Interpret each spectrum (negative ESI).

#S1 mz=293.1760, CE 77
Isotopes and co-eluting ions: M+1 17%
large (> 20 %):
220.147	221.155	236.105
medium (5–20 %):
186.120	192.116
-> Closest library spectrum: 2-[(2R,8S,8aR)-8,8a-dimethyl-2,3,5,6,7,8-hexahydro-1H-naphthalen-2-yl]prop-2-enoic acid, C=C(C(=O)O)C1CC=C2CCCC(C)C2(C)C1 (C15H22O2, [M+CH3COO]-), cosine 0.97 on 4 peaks; too weak to name it. Candidate ion formulas, none certain: C17H25O4- (79% of fragment height). Eluted at 347 s.

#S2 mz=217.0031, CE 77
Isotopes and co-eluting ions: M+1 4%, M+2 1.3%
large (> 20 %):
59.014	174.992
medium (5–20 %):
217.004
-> Ion formula probably C4H9O8S-. This ion alone may not settle the call. Eluted at 353 s.
Peak formulas, by exact mass: m/z 59.014 C2H3O2-; m/z 174.992 C2H7O7S- (C2H2O lost); m/z 217.004 C4H9O8S- precursor

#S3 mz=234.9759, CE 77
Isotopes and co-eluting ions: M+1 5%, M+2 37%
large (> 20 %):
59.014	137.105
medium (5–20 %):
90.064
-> Likely inorganic or metal-containing ion. A better scan would help confirm this. Eluted at 350 s.

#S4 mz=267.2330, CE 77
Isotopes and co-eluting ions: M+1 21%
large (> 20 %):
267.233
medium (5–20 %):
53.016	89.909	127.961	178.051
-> Ion formula probably C17H31O2-. Eluted at 346 s.

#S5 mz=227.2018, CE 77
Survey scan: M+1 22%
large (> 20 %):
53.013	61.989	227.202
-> Composition C14H27O2-; not identified further. A better scan would help confirm this. Eluted at 348 s.

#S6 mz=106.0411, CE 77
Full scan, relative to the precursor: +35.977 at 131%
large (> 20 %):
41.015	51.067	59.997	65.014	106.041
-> Likely formula C5H5N3 ([M-H]-, ion C5H4N3-). Eluted at 345 s.

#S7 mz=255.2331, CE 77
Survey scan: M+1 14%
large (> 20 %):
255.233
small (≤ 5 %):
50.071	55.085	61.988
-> Composition C16H31O2-; not identified further. Eluted at 349 s.

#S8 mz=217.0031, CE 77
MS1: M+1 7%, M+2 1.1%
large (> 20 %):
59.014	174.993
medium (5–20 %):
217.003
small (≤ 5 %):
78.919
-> Likely formula C3H8O6S ([M+HCOO]-, ion C4H9O8S-). This ion alone may not settle the call. Eluted at 346 s.
Peak formulas, by exact mass: m/z 59.014 C2H3O2-; m/z 174.993 C2H7O7S- (C2H2O lost); m/z 217.003 C4H9O8S- precursor

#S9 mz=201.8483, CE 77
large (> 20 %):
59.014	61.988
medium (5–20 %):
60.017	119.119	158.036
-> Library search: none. No formula scored well. The spectrum may be mixed. Eluted at 347 s.

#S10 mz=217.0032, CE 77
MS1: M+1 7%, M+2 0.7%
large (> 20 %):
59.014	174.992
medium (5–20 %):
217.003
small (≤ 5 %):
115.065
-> Ion formula probably C4H9O8S-. This ion alone may not settle the call. Eluted at 349 s.
Peak formulas, by exact mass: m/z 59.014 C2H3O2-; m/z 174.992 C2H7O7S- (C2H2O lost); m/z 217.003 C4H9O8S- precursor

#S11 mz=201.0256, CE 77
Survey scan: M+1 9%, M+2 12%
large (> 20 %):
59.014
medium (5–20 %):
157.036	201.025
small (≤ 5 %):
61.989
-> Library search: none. Candidate ion formulas, none certain: C5H13O4S2- (53% of fragment height). Eluted at 348 s.

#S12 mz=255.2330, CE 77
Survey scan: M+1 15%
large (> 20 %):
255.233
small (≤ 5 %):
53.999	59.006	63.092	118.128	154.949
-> Composition C16H31O2-; not identified further. Eluted at 345 s.

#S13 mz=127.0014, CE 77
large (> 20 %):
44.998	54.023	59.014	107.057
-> Likely salt cluster ion: C3H4O4Na-. A better scan would help confirm this. Eluted at 348 s.

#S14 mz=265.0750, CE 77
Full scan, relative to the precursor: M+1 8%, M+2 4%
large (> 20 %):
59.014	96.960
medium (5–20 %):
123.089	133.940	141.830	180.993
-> Likely formula C10H18O6S ([M-H]-, ion C10H17O6S-). A better scan would help confirm this. Eluted at 347 s.
Peak formulas, by exact mass: m/z 59.014 C2H3O2-; m/z 96.960 HO4S-

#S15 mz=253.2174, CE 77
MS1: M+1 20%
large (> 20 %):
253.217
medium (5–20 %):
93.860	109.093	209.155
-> Likely formula C16H30O2 ([M-H]-, ion C16H29O2-). Eluted at 353 s.
Peak formulas, by exact mass: m/z 209.155 C13H21O2- (C3H8 lost); m/z 253.217 C16H29O2- precursor

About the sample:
Sample origin: Escherichia coli
MS platform: Thermo Orbitrap Exploris 240
This injection: strain: clinical isolate; dose: 4x MIC; material: bacterial cell pellet; time: 4 h
Study: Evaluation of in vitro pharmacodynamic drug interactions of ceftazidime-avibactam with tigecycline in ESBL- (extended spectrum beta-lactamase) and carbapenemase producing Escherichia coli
